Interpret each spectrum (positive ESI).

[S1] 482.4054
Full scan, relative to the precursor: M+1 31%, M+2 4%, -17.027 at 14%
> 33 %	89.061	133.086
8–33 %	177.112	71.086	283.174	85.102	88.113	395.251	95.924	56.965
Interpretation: Fragments: 85.102 C6H13+, 71.086 C5H11+. [M+NH4]+ of C25H52O7; a weak lead is CCCCCCCCCCCCCOCCOCCOCCOCCOCCOCCO or something close to it. Class: Organooxygen compounds. Confidence 0.51. tR 3.7 min. Collision energy 30.
Structure candidates for C25H52O7 [M+NH4]+, most likely first: CCCCCCCCCCCCCOCCOCCOCCOCCOCCOCCO, p=0.15; CCCCCCCCCCCC(C)OCCOCCOCCOCCOCCOCCO (in silico), p=0.07; other, p=0.78

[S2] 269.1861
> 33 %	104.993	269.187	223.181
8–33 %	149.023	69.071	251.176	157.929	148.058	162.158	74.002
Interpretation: Small ions: 69.071 C5H9+. No confident formula. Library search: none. The spectrum may be mixed. tR 4.1 min. Collision energy 30.

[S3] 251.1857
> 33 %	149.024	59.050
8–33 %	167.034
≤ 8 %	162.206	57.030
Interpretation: Ion formula probably C12H27O5+. Some main peaks are unassigned, so the spectrum may be mixed. The spectrum may be mixed. tR 3.9 min. Collision energy 30.

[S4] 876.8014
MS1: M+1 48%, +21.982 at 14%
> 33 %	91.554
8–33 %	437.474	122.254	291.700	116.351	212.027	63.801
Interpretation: Ion formula probably C55H106NO6+. Some main peaks are unassigned, so the spectrum may be mixed. tR 4.2 min. Collision energy 30.

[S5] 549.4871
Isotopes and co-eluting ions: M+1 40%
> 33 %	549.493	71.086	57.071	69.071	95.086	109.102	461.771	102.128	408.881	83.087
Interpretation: Likely formula C35H66O5 ([M+H-H2O]+, ion C35H65O4+). Class: Glycerolipids. This scan alone may not settle the call. Confidence 0.90. tR 3.6 min. Collision energy 30.

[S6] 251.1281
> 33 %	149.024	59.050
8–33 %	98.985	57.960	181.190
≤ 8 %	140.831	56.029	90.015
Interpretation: Likely formula C14H18O4 ([M+H]+, ion C14H19O4+). Class: Benzene and substituted derivatives. This scan alone may not settle the call. Confidence 0.90. The spectrum may be mixed. tR 3.9 min. Collision energy 30.

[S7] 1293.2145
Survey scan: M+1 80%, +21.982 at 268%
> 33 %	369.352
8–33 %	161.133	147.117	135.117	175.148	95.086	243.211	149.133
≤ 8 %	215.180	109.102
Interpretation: Small ions: 161.133 C12H17+, 149.133 C11H17+, 147.117 C11H15+, 135.117 C10H15+, 109.102 C8H13+, 95.086 C7H11+. No confident formula. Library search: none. tR 3.7 min. Collision energy 30.

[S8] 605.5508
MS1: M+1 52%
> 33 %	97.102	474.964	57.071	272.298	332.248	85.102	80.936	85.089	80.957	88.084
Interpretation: Fragment formulas: 97.102 C7H13+, 85.102 C6H13+, 57.071 C4H9+. Ion formula probably C39H73O4+. tR 3.7 min. Collision energy 30.

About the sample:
Organism or sample type: Homo sapiens
Mass spectrometer: Thermo Q Exactive Orbitrap
Sample metadata: method: reversed-phase C18, positive mode; extract: methanol; clinical group: healthy control; material: whole blood; sample source: Whole blood; disease state: Healthy control
Data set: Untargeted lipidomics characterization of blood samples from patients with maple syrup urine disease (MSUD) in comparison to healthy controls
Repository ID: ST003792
